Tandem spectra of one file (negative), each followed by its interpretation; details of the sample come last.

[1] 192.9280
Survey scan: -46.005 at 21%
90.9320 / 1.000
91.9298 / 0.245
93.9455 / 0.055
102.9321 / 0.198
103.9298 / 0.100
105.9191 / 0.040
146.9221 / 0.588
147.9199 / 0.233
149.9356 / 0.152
Reads as inorganic or metal-containing ion. Observed at 102 s. Energy setting: 21.5.

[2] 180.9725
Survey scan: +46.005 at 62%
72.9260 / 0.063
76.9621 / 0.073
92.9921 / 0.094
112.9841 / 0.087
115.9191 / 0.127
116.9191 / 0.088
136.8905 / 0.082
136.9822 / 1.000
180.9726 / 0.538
Reads as inorganic or metal-containing ion. Observed at 104 s. Energy setting: 21.5.

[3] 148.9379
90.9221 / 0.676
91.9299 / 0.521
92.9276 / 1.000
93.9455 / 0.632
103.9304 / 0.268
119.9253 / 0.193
Reads as inorganic or metal-containing ion. The spectrum may be mixed. Observed at 102 s. Energy setting: 21.5.

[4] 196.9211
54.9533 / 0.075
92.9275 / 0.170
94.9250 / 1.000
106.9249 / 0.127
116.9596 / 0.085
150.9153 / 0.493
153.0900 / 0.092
Reads as inorganic or metal-containing ion. A better scan would help confirm this. Observed at 98 s. Energy setting: 21.5.

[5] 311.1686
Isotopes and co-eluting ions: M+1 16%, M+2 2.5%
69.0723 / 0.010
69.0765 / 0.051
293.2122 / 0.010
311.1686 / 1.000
Ion formula probably C17H27O3S-. A better scan would help confirm this. Observed at 104 s. Energy setting: 21.5.

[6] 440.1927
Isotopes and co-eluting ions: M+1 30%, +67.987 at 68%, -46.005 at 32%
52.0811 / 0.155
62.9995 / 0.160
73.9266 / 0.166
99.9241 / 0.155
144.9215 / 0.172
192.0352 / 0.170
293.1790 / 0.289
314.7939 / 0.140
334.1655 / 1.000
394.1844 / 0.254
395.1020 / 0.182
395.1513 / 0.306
Composition C21H30NO9-; not identified further. A better scan would help confirm this. Observed at 99 s. Energy setting: 21.5.

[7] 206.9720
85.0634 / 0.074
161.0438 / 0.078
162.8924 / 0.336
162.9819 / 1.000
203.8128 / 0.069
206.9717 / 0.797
Reads as inorganic or metal-containing ion. Observed at 104 s. Energy setting: 21.5.

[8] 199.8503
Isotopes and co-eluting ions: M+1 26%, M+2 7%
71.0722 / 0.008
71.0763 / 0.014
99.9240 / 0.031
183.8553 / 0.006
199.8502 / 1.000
Reads as inorganic or metal-containing ion. A better scan would help confirm this. Observed at 99 s. Energy setting: 21.5.

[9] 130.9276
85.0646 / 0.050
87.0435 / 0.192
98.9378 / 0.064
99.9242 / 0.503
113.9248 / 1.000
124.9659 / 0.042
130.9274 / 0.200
Reads as inorganic or metal-containing ion. Observed at 101 s. Energy setting: 21.5.

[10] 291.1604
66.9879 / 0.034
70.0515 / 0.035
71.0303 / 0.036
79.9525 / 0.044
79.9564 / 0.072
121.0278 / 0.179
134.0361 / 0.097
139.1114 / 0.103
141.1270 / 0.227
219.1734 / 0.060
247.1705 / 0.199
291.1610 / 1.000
Ion formula probably C17H23O4-. A better scan would help confirm this. The spectrum may be mixed. Observed at 105 s. Energy setting: 21.5.

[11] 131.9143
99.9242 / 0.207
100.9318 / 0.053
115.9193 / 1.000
Reads as inorganic or metal-containing ion. A better scan would help confirm this. Observed at 101 s. Energy setting: 21.5.

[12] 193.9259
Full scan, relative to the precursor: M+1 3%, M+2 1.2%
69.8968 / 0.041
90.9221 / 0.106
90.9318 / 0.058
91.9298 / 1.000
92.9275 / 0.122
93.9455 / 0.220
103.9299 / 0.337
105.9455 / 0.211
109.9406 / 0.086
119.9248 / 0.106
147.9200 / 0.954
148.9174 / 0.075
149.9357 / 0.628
Reads as inorganic or metal-containing ion. Observed at 101 s. Energy setting: 21.5.

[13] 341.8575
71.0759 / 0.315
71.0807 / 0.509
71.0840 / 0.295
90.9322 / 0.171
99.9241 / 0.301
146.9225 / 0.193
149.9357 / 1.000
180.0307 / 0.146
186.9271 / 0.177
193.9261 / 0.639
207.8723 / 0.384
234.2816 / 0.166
Reads as inorganic or metal-containing ion. Observed at 101 s. Energy setting: 21.5.

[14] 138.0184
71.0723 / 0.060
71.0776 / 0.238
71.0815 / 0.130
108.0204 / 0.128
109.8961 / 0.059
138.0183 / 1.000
Reads as inorganic or metal-containing ion. A better scan would help confirm this. Observed at 100 s. Energy setting: 21.5.

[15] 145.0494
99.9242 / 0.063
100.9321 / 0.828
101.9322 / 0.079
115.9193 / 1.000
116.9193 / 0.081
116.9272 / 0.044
Reads as inorganic or metal-containing ion. The spectrum may be mixed. Observed at 103 s. Energy setting: 21.5.

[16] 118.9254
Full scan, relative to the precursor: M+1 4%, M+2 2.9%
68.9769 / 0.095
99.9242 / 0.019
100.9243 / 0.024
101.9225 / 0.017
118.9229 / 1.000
Reads as inorganic or metal-containing ion. Observed at 101 s. Energy setting: 21.5.

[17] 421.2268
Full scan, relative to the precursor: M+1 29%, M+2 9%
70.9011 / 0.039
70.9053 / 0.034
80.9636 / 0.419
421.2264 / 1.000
C20H37O7S-; most likely C20H38O7S as [M-H]-. No structure assigned. Observed at 102 s. Energy setting: 21.5.

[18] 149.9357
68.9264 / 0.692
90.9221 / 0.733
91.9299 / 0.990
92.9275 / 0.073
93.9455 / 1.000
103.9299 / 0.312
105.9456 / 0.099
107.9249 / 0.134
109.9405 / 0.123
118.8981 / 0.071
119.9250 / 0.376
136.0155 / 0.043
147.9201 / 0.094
Reads as inorganic or metal-containing ion. Observed at 98 s. Energy setting: 21.5.

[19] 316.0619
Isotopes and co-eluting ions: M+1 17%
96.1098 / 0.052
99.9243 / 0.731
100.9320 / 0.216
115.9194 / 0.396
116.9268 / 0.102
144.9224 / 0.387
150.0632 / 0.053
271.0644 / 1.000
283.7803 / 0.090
Reads as inorganic or metal-containing ion. Observed at 102 s. Energy setting: 21.5.

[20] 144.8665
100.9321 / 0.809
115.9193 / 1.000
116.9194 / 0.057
Reads as inorganic or metal-containing ion. The spectrum may be mixed. Observed at 102 s. Energy setting: 21.5.

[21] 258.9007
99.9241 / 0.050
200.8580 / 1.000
Reads as inorganic or metal-containing ion. A better scan would help confirm this. Observed at 101 s. Energy setting: 21.5.

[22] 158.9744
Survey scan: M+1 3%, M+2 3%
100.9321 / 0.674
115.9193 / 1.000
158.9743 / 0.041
Reads as inorganic or metal-containing ion. Observed at 99 s. Energy setting: 21.5.

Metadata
Sample origin: Solanum lycopersicum
Acquired on: Thermo Q Exactive Plus Orbitrap
Study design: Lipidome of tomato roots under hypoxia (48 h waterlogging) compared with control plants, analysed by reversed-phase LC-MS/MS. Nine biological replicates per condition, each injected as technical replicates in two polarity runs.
Run details: treatment: control (no waterlogging); extract: isopropanol/chloroform/methanol lipid extraction; material: roots; method: C30 reversed phase, negative mode; strain: Moneymaker
Dataset: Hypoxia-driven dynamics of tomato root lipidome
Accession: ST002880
